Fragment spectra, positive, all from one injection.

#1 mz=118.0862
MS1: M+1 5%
{"mz_values": [58.9363,72.0327,74.0607,75.9532], "intensity_values": [23,19,100,21], "ion": ["","","C3H8NO+ loss of C2H4O",""]}
Assignment: Ion formula probably C5H12NO2+. RT 28 s. CE 35.

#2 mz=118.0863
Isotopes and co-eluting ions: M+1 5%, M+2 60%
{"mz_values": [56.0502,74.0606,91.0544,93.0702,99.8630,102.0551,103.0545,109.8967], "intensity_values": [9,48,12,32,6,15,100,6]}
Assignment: Ion formula C5H12NO2+; adduct and structure open. Some main peaks are unassigned, so the spectrum may be mixed. RT 220 s. CE 35.

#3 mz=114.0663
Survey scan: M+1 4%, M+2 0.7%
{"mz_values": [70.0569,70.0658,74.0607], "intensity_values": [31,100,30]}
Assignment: Ion formula C4H8N3O+; adduct and structure open. A better scan would help confirm this. RT 242 s. CE 35.

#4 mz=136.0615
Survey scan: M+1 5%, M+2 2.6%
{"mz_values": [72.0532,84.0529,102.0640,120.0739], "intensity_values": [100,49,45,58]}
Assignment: Ion formula probably C5H6N5+. A better scan would help confirm this. Some main peaks are unassigned, so the spectrum may be mixed. RT 248 s. CE 35.

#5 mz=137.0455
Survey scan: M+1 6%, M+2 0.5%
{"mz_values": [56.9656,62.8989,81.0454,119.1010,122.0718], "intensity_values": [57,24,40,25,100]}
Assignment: Ion formula probably C5H5N4O+. Some main peaks are unassigned, so the spectrum may be mixed. RT 252 s. CE 35.

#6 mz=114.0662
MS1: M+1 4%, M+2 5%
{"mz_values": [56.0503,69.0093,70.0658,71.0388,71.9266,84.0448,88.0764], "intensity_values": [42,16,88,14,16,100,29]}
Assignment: Ion formula probably C4H8N3O+. A better scan would help confirm this. RT 265 s. CE 35.

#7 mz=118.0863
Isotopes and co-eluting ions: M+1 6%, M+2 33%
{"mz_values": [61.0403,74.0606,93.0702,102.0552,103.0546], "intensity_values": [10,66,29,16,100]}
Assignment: Ion formula C5H12NO2+; adduct and structure open. Some main peaks are unassigned, so the spectrum may be mixed. RT 268 s. CE 35.

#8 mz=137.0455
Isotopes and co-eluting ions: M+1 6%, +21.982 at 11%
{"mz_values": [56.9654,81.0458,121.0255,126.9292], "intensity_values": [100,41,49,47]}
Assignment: Ion formula probably C5H5N4O+. Some main peaks are unassigned, so the spectrum may be mixed. RT 274 s. CE 35.

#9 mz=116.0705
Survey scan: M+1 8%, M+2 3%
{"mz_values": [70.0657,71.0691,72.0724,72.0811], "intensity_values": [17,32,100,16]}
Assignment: Ion formula probably C5H10NO2+. Some main peaks are unassigned, so the spectrum may be mixed. RT 365 s. CE 35.

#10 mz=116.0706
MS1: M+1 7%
{"mz_values": [58.0658,59.0737,70.0658,71.0691,72.0724,72.0813,87.0445,100.0760], "intensity_values": [19,18,15,32,100,67,30,16], "ion": ["C3H8N+ loss of C2H2O2","","C4H8N+ loss of CH2O2","","","C4H10N+ loss of CO2","C4H7O2+ loss of CH3N",""]}
Assignment: C5H10NO2+; most likely C5H9NO2 as [M+H]+. No structure assigned. RT 387 s. CE 35.
Candidates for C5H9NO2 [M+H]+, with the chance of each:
- 0.39 Proline, O=C(O)C1CCCN1
- 0.61 none of these

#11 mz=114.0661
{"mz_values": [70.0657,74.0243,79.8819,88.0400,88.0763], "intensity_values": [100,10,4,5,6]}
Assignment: C4H8N3O+; most likely C4H7N3O as [M+H]+. No structure assigned. RT 442 s. CE 35.

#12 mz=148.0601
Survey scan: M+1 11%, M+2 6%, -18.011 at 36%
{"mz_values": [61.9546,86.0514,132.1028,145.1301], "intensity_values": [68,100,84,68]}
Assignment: Ion formula probably C5H10NO4+. Some main peaks are unassigned, so the spectrum may be mixed. RT 610 s. CE 35.

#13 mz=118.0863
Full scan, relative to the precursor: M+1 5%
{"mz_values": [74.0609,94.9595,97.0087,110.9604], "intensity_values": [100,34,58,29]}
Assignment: Ion formula C5H12NO2+; adduct and structure open. A better scan would help confirm this. Some main peaks are unassigned, so the spectrum may be mixed. RT 1080 s. CE 35.

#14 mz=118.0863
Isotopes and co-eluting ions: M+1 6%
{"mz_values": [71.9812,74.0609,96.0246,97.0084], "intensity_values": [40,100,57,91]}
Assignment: Ion formula probably C5H12NO2+. A better scan would help confirm this. Some main peaks are unassigned, so the spectrum may be mixed. RT 1167 s. CE 35.

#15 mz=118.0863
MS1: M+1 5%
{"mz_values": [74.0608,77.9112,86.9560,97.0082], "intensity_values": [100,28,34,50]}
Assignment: Ion formula C5H12NO2+; adduct and structure open. A better scan would help confirm this. Some main peaks are unassigned, so the spectrum may be mixed. RT 1215 s. CE 35.

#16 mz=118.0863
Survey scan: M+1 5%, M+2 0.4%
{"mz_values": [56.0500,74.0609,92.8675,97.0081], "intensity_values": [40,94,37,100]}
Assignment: Ion formula C5H12NO2+; adduct and structure open. A better scan would help confirm this. Some main peaks are unassigned, so the spectrum may be mixed. RT 1289 s. CE 35.

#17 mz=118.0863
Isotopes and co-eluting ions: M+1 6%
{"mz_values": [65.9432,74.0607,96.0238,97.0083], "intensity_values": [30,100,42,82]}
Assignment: Ion formula probably C5H12NO2+. A better scan would help confirm this. Some main peaks are unassigned, so the spectrum may be mixed. RT 1313 s. CE 35.

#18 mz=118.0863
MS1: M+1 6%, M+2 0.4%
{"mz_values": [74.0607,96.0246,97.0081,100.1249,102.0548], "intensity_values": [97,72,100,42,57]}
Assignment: Ion formula probably C5H12NO2+. Some main peaks are unassigned, so the spectrum may be mixed. RT 1337 s. CE 35.

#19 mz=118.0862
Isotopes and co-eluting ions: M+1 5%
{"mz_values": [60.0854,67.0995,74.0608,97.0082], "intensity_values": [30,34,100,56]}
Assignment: Ion formula probably C5H12NO2+. Some main peaks are unassigned, so the spectrum may be mixed. RT 1361 s. CE 35.

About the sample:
Species: Mus musculus
Instrument: Thermo Q Exactive Orbitrap
Treatment: 13C-glucose infusion of dam for 3 hours
Time: embryonic day 15
Material: fetal brain
Genotype: Akita diabetic dam
Health: diabetic pregnancy (hyperglycemic)
Dataset: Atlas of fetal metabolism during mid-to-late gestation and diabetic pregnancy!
